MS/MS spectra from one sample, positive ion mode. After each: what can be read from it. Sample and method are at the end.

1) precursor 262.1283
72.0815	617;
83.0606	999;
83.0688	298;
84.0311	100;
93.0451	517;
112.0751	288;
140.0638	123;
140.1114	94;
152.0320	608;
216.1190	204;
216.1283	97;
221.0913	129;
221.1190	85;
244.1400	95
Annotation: Composition C11H20NO6+; not identified further. A better scan would help confirm this. RT 0.8 min.

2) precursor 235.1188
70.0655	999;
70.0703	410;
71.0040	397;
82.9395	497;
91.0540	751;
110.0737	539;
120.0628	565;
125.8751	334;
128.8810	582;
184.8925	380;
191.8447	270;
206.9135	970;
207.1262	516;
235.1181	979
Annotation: Unassigned. RT 0.9 min.

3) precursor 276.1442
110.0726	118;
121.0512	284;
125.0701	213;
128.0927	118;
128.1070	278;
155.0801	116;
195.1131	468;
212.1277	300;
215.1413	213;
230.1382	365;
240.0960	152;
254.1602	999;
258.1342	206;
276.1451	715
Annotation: Composition C12H22NO6+; not identified further. A better scan would help confirm this. RT 1.0 min.

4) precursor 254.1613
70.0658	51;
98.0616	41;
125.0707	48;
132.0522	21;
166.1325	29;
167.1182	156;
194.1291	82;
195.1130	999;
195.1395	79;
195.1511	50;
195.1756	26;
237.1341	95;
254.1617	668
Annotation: [M+H]+ of C11H19N5O2; a weak lead is Verpacamide A, NC(N)=NCCCC1NC(=O)C2CCCN2C1=O or something close to it. Estimated probability 0.59. RT 1.0 min.
Candidates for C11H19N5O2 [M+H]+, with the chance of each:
  Verpacamide A, NC(N)=NCCCC1NC(=O)C2CCCN2C1=O (59%)
  not listed (41%)
Assigned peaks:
  70.0658 C4H8N+ (C7H12N4O2 lost)
  125.0707 C6H9N2O+ (C5H11N3O lost)
  167.1182 C9H15N2O+ (C2H5N3O lost)
  194.1291 C10H16N3O+ (CH4N2O lost)
  195.1130 C10H15N2O2+ (CH5N3 lost)
  237.1341 C11H17N4O2+ (NH3 lost)
  254.1617 precursor

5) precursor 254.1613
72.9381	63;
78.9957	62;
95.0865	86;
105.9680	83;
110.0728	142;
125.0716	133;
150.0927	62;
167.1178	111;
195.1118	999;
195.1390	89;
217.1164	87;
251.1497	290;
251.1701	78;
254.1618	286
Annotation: Tentative composition C11H20N5O2+. A better scan would help confirm this. Estimated probability 0.72. RT 1.1 min.
Candidates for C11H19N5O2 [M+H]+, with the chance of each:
  Verpacamide A, NC(N)=NCCCC1NC(=O)C2CCCN2C1=O (24%)
  not listed (76%)
Assigned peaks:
  95.0865 C7H11+ (C4H9N5O2 lost)
  125.0716 C6H9N2O+ (C5H11N3O lost)
  167.1178 C9H15N2O+ (C2H5N3O lost)
  195.1118 C10H15N2O2+ (CH5N3 lost)
  254.1618 precursor

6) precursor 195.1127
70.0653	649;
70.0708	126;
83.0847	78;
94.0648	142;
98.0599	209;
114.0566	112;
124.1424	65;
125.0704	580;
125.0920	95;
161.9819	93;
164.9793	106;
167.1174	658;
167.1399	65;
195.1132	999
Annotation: Likely formula C10H14N2O2 ([M+H]+, ion C10H15N2O2+). A better scan would help confirm this. Estimated probability 0.90. RT 1.1 min.
Candidates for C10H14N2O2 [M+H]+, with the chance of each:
  O=C1C2CCCN2C(=O)C2CCCN12 (25%)
  C=CCC1NC(=O)C2CCCN2C1=O (17%)
  not listed (58%)
Assigned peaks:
  70.0653 C4H8N+ (C6H7NO2 lost)
  83.0847 C6H11+ (C4H4N2O2 lost)
  94.0648 C6H8N+ (C4H7NO2 lost)
  98.0599 C5H8NO+ (C5H7NO lost)
  125.0704 C6H9N2O+ (C4H6O lost)
  167.1174 C9H15N2O+ (CO lost)
  195.1132 precursor

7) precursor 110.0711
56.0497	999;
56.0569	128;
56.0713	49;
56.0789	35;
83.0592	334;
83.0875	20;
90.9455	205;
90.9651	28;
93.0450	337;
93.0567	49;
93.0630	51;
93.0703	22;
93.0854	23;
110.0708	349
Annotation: Likely formula C5H7N3 ([M+H]+, ion C5H8N3+). A better scan would help confirm this. Estimated probability 0.92. RT 1.2 min.
Assigned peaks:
  56.0497 C3H6N+ (C2H2N2 lost)
  93.0450 C5H5N2+ (NH3 lost)
  110.0708 precursor

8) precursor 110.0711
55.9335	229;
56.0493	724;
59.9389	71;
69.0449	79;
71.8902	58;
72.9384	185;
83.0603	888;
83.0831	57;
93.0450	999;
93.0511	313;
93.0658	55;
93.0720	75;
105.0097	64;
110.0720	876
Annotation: Likely formula C5H7N3 ([M+H]+, ion C5H8N3+). A better scan would help confirm this. Estimated probability 0.89. RT 1.3 min.
Candidates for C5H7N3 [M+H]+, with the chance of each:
  2-(1H-imidazol-5-yl)ethenamine, NC=Cc1cnc[nH]1 (6%)
  3,4-diaminopyridine, N=c1cc[nH]cc1N (5%)
  5-ethenyl-1H-imidazol-4-amine, C=Cc1[nH]cnc1N (3%)
  not listed (86%)
Assigned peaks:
  56.0493 C3H6N+ (C2H2N2 lost)
  69.0449 C3H5N2+ (C2H3N lost)
  83.0603 C4H7N2+ (HCN lost)
  93.0450 C5H5N2+ (NH3 lost)
  110.0720 precursor

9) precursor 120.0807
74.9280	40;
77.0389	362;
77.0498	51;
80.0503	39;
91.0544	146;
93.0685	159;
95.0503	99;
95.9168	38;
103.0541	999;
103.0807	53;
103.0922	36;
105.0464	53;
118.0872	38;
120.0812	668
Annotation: Composition C8H10N+; not identified further. A better scan would help confirm this. Estimated probability 0.98. RT 1.4 min.
Assigned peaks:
  77.0389 C6H5+ (C2H5N lost)
  91.0544 C7H7+ (CH3N lost)
  103.0541 C8H7+ (NH3 lost)
  120.0812 precursor

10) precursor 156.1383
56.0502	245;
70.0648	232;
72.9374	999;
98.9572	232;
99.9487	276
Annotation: Likely formula C9H17NO ([M+H]+, ion C9H18NO+). Some main peaks are unassigned, so the spectrum may be mixed. RT 1.7 min.

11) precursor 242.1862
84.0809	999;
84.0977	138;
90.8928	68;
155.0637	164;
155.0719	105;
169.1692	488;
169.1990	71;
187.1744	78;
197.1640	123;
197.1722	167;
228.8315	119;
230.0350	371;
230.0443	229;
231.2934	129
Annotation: Tentative composition C12H24N3O2+. This ion alone may not settle the call. Estimated probability 0.60. RT 1.8 min.
Assigned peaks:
  84.0809 C5H10N+ (C7H14N2O2 lost)
  169.1692 C10H21N2+ (C2H3NO2 lost)
  197.1640 C11H21N2O+ (CH3NO lost)

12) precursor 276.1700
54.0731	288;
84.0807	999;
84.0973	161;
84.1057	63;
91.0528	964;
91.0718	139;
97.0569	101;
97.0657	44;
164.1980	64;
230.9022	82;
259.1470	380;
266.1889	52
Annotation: Tentative composition C15H22N3O2+. RT 1.9 min.

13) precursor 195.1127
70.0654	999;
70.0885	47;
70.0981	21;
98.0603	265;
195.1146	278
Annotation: Likely formula C10H14N2O2 ([M+H]+, ion C10H15N2O2+). Estimated probability 0.90. RT 2.2 min.
Candidates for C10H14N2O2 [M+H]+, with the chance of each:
  O=C1C2CCCN2C(=O)C2CCCN12 (34%)
  not listed (66%)
Assigned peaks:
  70.0654 C4H8N+ (C6H7NO2 lost)
  98.0603 C5H8NO+ (C5H7NO lost)
  195.1146 precursor

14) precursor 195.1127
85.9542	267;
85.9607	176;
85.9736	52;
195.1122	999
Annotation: Tentative composition C10H15N2O2+. A better scan would help confirm this. RT 2.3 min.

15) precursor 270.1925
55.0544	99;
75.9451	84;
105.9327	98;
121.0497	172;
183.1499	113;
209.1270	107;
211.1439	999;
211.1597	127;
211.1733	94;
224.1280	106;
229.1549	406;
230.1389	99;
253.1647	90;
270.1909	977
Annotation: Tentative composition C12H24N5O2+. A better scan would help confirm this. Estimated probability 0.65. RT 2.4 min.
Candidates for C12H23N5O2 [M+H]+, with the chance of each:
  cyclo(L-Leu-Arg), CC(C)CC1NC(=O)C(CCCNC(=N)N)NC1=O (25%)
  not listed (75%)
Assigned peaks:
  55.0544 C4H7+
  121.0497 C5H5N4+ (C7H19NO2 lost)
  183.1499 C10H19N2O+ (C2H5N3O lost)
  211.1439 C11H19N2O2+ (CH5N3 lost)
  224.1280 C10H16N4O2+•
  253.1647 C12H21N4O2+ (NH3 lost)
  270.1909 precursor

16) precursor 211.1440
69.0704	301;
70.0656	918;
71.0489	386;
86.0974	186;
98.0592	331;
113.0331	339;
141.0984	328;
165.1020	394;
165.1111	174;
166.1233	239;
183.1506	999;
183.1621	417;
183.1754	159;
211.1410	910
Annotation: Precursor loses CH3NO to 166.1233, C2H6O to 165.1020. RT 2.4 min.

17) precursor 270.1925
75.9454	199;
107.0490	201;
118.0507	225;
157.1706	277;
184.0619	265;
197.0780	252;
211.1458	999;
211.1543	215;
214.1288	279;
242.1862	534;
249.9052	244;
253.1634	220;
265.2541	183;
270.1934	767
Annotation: Precursor loses C4H8 to 214.1288. RT 2.4 min.

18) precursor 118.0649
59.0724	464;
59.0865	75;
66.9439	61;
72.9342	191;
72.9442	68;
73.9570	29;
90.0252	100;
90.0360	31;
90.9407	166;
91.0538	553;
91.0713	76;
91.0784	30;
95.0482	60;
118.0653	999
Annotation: Precursor loses HCN to 91.0538. RT 2.8 min.

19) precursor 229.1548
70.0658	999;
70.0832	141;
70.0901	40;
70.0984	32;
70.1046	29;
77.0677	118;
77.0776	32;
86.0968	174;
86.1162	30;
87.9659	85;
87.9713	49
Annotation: Likely formula C11H20N2O3 ([M+H]+, ion C11H21N2O3+). Estimated probability 0.77. RT 2.9 min.
Candidates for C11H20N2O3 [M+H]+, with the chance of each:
  Pro-ile, CCC(C)C(NC(=O)C1CCCN1)C(=O)O (23%)
  not listed (77%)
Assigned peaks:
  70.0658 C4H8N+ (C7H13NO3 lost)
  86.0968 C5H12N+ (C6H9NO3 lost)

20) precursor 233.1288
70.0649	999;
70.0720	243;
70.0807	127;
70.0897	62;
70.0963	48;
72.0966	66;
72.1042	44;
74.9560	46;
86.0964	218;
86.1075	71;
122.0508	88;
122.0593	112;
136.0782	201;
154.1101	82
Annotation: Tentative composition C13H17N2O2+. Estimated probability 0.84. RT 3.1 min.
Assigned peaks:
  70.0649 C4H8N+ (C9H9NO2 lost)
  86.0964 C5H12N+ (C8H5NO2 lost)
  122.0593 C7H8NO+ (C6H9NO lost)

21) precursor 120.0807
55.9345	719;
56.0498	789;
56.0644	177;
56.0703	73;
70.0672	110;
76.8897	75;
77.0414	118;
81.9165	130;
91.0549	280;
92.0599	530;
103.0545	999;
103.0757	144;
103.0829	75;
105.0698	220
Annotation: Composition C8H10N+; not identified further. RT 3.1 min.

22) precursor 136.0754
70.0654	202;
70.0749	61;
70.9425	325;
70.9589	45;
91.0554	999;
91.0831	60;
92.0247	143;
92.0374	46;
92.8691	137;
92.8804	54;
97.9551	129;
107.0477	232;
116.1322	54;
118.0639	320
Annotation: Composition C8H10NO+; not identified further. A better scan would help confirm this. RT 3.3 min.

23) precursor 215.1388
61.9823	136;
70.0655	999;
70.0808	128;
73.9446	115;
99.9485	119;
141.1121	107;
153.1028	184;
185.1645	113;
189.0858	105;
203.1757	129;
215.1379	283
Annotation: Likely formula C10H18N2O3 ([M+H]+, ion C10H19N2O3+). Estimated probability 0.80. RT 3.6 min.
Candidates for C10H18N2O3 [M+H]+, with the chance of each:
  H-Pro-Val-OH, CC(C)C(NC(=O)C1CCCN1)C(=O)O (16%)
  not listed (84%)
Assigned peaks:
  70.0655 C4H8N+ (C6H11NO3 lost)
  153.1028 C8H13N2O+ (C2H6O2 lost)
  215.1379 precursor

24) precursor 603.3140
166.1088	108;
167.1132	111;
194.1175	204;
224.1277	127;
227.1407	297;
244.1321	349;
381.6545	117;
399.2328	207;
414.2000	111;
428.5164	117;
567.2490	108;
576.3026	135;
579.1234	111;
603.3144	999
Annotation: Precursor loses HCN to 576.3026. RT 3.7 min.

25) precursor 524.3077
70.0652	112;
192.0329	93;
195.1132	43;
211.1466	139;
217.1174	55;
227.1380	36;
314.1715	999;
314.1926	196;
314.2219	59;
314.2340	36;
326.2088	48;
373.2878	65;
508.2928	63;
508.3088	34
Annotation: Tentative composition C25H42N5O7+. Estimated probability 0.58. RT 3.7 min.
Assigned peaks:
  70.0652 C4H8N+
  195.1132 C10H15N2O2+
  211.1466 C16H19+
  217.1174 C9H17N2O4+
  314.1715 C14H24N3O5+
  314.1926 C11H28N3O7+
  314.2219 C19H28N3O+

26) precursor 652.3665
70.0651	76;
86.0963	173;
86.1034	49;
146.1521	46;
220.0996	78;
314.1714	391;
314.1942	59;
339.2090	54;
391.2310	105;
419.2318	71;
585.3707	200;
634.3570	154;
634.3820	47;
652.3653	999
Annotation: Precursor loses H2O to 634.3570. RT 3.8 min.

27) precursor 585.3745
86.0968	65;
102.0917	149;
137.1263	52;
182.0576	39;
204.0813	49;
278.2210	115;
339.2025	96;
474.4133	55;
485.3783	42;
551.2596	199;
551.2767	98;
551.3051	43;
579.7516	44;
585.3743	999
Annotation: No annotation. RT 3.8 min.

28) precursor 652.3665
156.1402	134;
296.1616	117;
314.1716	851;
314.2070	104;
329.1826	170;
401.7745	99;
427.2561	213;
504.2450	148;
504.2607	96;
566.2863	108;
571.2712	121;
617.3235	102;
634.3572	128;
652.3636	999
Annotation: Precursor loses H2O to 634.3572. RT 3.9 min.

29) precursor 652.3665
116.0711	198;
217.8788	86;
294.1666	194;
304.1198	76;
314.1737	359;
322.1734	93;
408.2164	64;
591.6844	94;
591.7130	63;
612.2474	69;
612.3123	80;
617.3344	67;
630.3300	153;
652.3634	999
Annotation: Unassigned. RT 4.0 min.

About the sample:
Organism: Bacillus subtilis
Mass spectrometer: 6545 Q-TOF LC/MS
Preparation in this study: Culture extracts analysed by LC-MS/MS on an Agilent 6545 Q-TOF.
Run details: strain: NCIB 3610
Study: Bacillus subtilis 3610 TTC induction preliminary results v1
MassIVE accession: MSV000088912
